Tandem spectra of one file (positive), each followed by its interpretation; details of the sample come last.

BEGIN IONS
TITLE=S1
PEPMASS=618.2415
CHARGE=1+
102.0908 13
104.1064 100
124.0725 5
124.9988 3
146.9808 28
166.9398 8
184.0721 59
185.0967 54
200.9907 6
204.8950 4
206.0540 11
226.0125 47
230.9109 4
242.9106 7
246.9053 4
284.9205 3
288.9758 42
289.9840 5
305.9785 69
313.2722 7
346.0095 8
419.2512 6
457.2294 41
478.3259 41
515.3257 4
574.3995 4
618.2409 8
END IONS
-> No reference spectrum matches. No confident formula. Low-mass fragments fit 104.1064 C5H14NO+, 102.0908 C5H12NO+. Observed at 16.3 min.

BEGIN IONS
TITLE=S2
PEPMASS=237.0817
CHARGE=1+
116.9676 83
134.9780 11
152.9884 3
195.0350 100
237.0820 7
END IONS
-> Likely calcium adduct ion: CaC8H21O3S+. (p = 0.93). Observed at 16.5 min.

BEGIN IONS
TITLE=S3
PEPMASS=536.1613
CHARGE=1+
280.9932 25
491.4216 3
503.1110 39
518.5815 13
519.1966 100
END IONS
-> Likely siloxane background ion. A better scan would help confirm this. (p = 0.93). Observed at 16.6 min.

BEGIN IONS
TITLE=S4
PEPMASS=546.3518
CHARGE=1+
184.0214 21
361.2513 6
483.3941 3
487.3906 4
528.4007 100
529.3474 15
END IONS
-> The ion is C28H53NO7P+. A better scan would help confirm this. Much of the strong signal is not assigned to this ion. Observed at 16.7 min.

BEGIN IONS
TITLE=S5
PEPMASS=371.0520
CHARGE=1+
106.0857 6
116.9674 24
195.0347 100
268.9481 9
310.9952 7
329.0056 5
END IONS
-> Likely metal adduct ion. (p = 0.78). Observed at 17.0 min.

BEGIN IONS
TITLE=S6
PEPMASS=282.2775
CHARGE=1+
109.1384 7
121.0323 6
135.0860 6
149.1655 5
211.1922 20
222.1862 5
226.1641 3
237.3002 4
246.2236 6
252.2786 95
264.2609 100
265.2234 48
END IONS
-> Likely formula C18H35NO ([M+H]+, ion C18H36NO+). Much of the strong signal is not assigned to this ion. Observed at 17.1 min.

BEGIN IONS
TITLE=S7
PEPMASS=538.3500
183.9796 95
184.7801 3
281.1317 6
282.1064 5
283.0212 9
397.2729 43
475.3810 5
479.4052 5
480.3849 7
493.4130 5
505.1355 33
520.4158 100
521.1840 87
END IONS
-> The ion is C26H53NO8P+. A better scan would help confirm this. Much of the strong signal is not assigned to this ion. Observed at 17.2 min.

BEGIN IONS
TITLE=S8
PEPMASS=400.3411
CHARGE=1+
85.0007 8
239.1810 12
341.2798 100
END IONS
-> Ion formula probably C23H46NO4+. A better scan would help confirm this. Much of the strong signal is not assigned to this ion. Observed at 17.2 min.

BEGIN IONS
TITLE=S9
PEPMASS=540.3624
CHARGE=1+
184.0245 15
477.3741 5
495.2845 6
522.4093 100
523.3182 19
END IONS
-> Ion formula probably C26H55NO8P+. Much of the strong signal is not assigned to this ion. Observed at 17.4 min.

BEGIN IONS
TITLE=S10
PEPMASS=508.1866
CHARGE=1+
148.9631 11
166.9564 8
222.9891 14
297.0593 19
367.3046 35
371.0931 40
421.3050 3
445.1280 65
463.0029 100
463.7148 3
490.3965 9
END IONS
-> Likely siloxane background ion. A better scan would help confirm this. (p = 0.90). Observed at 17.6 min.

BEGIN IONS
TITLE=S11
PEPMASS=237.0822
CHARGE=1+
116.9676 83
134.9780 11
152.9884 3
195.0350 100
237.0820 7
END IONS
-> Likely calcium adduct ion: CaC8H21O3S+. (p = 0.93). Observed at 17.6 min.

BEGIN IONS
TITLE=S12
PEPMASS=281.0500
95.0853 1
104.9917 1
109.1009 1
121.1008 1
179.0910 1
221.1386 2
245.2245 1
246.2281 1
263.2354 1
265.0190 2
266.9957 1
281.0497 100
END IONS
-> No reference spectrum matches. No confident formula. Observed at 17.8 min.

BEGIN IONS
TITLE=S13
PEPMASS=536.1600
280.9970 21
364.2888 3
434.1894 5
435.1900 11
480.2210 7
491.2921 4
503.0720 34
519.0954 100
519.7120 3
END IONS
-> Likely siloxane background ion. A better scan would help confirm this. (p = 0.93). Observed at 17.8 min.

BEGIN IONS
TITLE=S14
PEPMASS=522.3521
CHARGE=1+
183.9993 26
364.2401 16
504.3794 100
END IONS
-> Ion formula probably C26H53NO7P+. A better scan would help confirm this. Much of the strong signal is not assigned to this ion. Observed at 17.9 min.

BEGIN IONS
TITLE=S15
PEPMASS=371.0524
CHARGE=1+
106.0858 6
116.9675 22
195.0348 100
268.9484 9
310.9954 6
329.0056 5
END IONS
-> Likely metal adduct ion. (p = 0.78). Observed at 18.0 min.

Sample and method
Organism: Mus musculus
MS platform: LTQ Orbitrap Velos
Sample: time: 7 days; material: lung; method: lipidomics LC-MS/MS positive mode, LTQ Orbitrap Velos
Project: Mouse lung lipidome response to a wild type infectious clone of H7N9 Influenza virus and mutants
Keywords: omics, lipidomics, H7N9
MassIVE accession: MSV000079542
